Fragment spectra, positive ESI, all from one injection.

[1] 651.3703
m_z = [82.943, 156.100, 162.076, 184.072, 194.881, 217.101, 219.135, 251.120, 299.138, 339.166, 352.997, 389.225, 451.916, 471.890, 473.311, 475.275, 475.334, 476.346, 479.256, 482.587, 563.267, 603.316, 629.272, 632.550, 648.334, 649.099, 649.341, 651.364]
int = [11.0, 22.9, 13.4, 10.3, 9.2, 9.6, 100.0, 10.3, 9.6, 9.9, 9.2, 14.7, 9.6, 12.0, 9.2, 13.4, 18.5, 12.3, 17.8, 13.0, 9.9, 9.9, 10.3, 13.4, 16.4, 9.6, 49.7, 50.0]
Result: The ion is C33H56NaO11+. Another ion of the same compound would help confirm this. Elutes at 3.5 min.

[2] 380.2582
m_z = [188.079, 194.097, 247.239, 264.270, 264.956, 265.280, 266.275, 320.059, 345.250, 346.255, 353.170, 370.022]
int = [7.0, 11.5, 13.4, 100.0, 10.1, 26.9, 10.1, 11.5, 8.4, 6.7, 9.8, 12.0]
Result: Best ion formula, uncertain: C18H39NO5P+. Much of the strong signal is not assigned to this ion. Elutes at 4.0 min.

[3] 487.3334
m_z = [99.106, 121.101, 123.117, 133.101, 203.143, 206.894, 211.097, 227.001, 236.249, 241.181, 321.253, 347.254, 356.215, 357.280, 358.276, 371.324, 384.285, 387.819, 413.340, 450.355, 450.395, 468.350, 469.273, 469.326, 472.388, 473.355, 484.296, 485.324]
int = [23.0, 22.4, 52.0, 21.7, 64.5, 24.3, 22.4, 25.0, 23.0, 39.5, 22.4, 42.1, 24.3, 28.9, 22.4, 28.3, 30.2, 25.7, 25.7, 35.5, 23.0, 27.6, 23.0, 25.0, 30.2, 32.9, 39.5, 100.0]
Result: Best ion formula, uncertain: C28H48NaO5+. Another ion of the same compound would help confirm this. Elutes at 5.0 min.

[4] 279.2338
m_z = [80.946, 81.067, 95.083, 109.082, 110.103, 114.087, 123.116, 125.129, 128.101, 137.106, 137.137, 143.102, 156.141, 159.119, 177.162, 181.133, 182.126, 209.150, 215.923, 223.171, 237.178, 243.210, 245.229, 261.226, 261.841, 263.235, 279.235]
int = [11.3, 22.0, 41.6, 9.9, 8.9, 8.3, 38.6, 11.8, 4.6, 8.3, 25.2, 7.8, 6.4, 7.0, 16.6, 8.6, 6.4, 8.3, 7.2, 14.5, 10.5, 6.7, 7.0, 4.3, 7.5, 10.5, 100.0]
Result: Mass differences fit 2 H2O to 243.210, C4H8 to 223.171. No confident formula. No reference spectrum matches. Elutes at 5.1 min.

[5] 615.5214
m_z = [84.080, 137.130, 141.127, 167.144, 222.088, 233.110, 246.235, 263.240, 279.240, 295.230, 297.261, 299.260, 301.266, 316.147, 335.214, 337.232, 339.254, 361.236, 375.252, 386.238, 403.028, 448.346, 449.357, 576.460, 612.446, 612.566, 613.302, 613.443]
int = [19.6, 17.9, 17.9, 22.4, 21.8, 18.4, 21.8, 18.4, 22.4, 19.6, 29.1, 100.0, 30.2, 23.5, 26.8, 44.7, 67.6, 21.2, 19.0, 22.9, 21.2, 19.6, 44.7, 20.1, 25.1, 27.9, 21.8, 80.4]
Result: Low-mass fragments fit 167.144 C11H19O+, 84.080 C5H10N+. Possible markers: 84.080 (lysine or pipecolate immonium). No confident formula. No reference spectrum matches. Elutes at 5.6 min.

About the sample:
Organism: Homo sapiens
Mass spectrometer: maXis
Title: DrugMetabolism
Repository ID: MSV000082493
